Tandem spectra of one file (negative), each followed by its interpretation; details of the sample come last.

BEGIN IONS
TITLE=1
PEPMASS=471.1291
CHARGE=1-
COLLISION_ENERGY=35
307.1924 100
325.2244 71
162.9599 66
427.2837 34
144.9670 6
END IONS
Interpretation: Ion formula C24H23O10-; adduct and structure open. This scan alone may not settle the call. Much of the strong signal is not assigned to this ion. Elutes at 3482 s.

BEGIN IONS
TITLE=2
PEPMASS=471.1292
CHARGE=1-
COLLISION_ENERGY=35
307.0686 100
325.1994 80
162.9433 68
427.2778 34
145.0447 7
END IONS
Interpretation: Formula candidates: C16H29N2O10P2- (score 0.20, explains 75%). Elutes at 3486 s.

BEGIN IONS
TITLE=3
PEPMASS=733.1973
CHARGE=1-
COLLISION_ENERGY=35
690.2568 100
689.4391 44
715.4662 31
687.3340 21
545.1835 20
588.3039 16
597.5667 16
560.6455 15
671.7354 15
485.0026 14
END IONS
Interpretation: Best ion formula, uncertain: C34H37O18-. Much of the strong signal is not assigned to this ion. Elutes at 3490 s.

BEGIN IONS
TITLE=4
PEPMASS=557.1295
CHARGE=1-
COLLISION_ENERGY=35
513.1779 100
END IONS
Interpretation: Best ion formula, uncertain: C27H25O13-. This scan alone may not settle the call. Much of the strong signal is not assigned to this ion. Elutes at 3502 s.

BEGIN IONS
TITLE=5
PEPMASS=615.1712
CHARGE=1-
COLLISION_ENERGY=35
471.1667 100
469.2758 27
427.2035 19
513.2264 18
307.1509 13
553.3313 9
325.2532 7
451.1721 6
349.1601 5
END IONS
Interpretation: Ion C30H31O14-, likely [M-H]- of C30H32O14; structure open. This scan alone may not settle the call. Elutes at 3502 s.
Fragment ions: 349.1601 = C26H21O-; 471.1667 = C25H27O9-
Structure candidates for C30H32O14 [M-H]-, most likely first: CC(O)(CC(=O)O)CC(=O)OCC1OC(OC(=O)C=Cc2ccc(O)cc2)C(OC(=O)C=Cc2ccc(O)cc2)C(O)C1O (in silico): 0.10; something else: 0.90

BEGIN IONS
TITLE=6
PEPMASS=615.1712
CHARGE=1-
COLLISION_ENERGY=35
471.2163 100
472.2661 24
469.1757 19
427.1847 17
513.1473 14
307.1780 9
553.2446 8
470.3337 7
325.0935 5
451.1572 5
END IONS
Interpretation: Ion formula C30H31O14-; adduct and structure open. This scan alone may not settle the call. Much of the strong signal is not assigned to this ion. Elutes at 3503 s.

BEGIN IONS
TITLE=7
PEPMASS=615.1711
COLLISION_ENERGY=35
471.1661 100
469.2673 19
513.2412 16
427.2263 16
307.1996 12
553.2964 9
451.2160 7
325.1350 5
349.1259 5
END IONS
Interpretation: Ion C30H31O14-, likely [M-H]- of C30H32O14; structure open. This scan alone may not settle the call. Elutes at 3506 s.
Fragment ions: 471.1661 = C25H27O9-
Structure candidates for C30H32O14 [M-H]-, most likely first: CC(O)(CC(=O)O)CC(=O)OCC1OC(OC(=O)C=Cc2ccc(O)cc2)C(OC(=O)C=Cc2ccc(O)cc2)C(O)C1O (in silico): 0.10; something else: 0.90

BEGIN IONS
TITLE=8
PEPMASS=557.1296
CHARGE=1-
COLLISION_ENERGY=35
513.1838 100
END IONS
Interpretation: Best ion formula, uncertain: C27H25O13-. This scan alone may not settle the call. Much of the strong signal is not assigned to this ion. Elutes at 3507 s.

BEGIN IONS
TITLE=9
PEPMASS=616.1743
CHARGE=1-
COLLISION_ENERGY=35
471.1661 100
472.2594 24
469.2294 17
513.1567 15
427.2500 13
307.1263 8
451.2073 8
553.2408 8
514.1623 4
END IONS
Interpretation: Ion C30H31O14-, likely [M-H]- of C30H32O14; structure open. The selected precursor is its M+1 isotope peak. Elutes at 3507 s.

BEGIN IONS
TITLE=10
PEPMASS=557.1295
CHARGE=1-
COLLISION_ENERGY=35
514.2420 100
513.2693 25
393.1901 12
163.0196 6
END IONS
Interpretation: Best ion formula, uncertain: C27H25O13-. This scan alone may not settle the call. Much of the strong signal is not assigned to this ion. Elutes at 3516 s.

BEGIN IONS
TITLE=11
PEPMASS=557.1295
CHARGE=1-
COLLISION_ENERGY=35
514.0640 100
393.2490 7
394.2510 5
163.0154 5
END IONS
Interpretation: Best ion formula, uncertain: C27H25O13-. This scan alone may not settle the call. Much of the strong signal is not assigned to this ion. Elutes at 3519 s.

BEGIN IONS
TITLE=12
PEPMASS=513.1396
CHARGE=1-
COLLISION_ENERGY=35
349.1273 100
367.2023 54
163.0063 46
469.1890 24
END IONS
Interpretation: Ion formula C26H25O11-; adduct and structure open. This scan alone may not settle the call. Much of the strong signal is not assigned to this ion. Elutes at 3540 s.

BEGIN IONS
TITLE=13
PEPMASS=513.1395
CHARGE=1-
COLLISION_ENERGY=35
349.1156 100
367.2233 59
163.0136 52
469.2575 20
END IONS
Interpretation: Ion formula C26H25O11-; adduct and structure open. This scan alone may not settle the call. Much of the strong signal is not assigned to this ion. Elutes at 3544 s.

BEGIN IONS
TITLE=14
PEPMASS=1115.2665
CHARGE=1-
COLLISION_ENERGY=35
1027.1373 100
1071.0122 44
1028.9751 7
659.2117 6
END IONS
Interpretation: Best ion formula, uncertain: C54H51O26-. This ion alone may not settle the call. Much of the strong signal is not assigned to this ion. Elutes at 3544 s.

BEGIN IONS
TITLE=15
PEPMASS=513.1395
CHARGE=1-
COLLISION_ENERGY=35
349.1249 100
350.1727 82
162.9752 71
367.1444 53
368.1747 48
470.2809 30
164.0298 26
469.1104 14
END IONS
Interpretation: Ion formula C26H25O11-; adduct and structure open. This scan alone may not settle the call. Much of the strong signal is not assigned to this ion. Elutes at 3545 s.

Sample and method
Listed for the study as a whole: Petroselinum crispum, blank sample
Acquired on: LTQ-FT (Thermo Fisher Scientific)
Run details: treatment: cultivation shelf grown; organism: Petroselinum crispum; tissue: shoot; cultivar: Paramount
Project: LC-MS analysis of parsley
Repository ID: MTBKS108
